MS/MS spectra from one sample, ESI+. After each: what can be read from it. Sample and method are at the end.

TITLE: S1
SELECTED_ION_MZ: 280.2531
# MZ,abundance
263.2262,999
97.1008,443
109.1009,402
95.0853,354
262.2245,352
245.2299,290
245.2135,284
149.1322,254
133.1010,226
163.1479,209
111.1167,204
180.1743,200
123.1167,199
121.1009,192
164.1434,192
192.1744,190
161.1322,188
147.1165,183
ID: Formula: undetermined. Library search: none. Eluted at 18.8 min.

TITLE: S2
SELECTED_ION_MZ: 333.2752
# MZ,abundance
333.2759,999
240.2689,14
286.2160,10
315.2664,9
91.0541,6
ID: Ion formula probably C20H38NaO2+. Another ion of the same compound would help confirm this. Eluted at 18.9 min.

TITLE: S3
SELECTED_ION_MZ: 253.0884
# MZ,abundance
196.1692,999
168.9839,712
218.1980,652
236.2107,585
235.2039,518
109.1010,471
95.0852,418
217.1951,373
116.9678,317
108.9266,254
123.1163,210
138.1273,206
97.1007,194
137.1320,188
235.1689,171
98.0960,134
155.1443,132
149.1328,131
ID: By mass alone: 149.1328 C11H17+, 123.1163 C9H15+, 109.1010 C8H13+, 97.1007 C7H13+, 95.0852 C7H11+. Formula: undetermined. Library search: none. Eluted at 19.0 min.

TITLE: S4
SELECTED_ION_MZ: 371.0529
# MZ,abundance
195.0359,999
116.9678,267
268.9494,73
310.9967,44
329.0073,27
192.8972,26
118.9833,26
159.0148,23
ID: Likely metal adduct ion. (p = 0.78). Eluted at 19.1 min.

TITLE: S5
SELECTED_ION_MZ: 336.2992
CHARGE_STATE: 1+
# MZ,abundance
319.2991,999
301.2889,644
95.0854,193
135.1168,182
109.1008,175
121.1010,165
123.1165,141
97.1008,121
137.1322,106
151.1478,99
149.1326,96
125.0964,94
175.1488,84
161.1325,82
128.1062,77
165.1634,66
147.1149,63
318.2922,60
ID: Ion C20H38N3O+, likely [M+H]+ of C20H37N3O; structure open. This scan alone may not settle the call. (p = 0.75). Eluted at 19.4 min.
Fragment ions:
  95.0854 C7H11+
  97.1008 C7H13+
  109.1008 C8H13+
  121.1010 C9H13+
  123.1165 C9H15+
  125.0964 C8H13O+
  128.1062 C7H14NO+
  135.1168 C10H15+
  137.1322 C10H17+
  149.1326 C11H17+
  151.1478 C11H19+
  161.1325 C12H17+
  165.1634 C12H21+
  175.1488 C13H19+
  319.2991 C20H37N3+•

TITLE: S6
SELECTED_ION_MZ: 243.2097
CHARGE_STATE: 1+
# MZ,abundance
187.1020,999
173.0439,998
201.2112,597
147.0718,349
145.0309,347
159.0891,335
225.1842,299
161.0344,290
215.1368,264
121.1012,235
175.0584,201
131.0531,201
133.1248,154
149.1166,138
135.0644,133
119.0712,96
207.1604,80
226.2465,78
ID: The ion is C18H27+. This scan alone may not settle the call. Some main peaks are unassigned, so the spectrum may be mixed. Eluted at 19.5 min.

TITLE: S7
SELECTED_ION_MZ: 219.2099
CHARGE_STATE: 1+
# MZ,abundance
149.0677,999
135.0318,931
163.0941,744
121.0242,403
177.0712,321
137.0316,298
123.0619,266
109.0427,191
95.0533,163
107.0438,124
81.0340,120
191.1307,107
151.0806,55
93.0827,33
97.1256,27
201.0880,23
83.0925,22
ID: The ion is C16H27+. This scan alone may not settle the call. Some main peaks are unassigned, so the spectrum may be mixed. Eluted at 19.7 min.

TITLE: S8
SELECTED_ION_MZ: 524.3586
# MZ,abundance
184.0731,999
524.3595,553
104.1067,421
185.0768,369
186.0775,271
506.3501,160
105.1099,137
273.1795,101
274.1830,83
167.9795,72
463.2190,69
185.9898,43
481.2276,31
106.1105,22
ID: Ion formula probably C26H53NO7P+. Likely class: Glycerophospholipids. The selected precursor is its M+2 isotope peak. (p = 0.88). Eluted at 19.9 min.

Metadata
Organism or sample type: Homo sapiens
Mass spectrometer: LTQ Orbitrap Velos
Material: Calu-3 2B4 cells
Time: 3 hours
Treatment: MERS-CoV delta4b mutant infection
Method: lipidomics, positive mode
Dataset: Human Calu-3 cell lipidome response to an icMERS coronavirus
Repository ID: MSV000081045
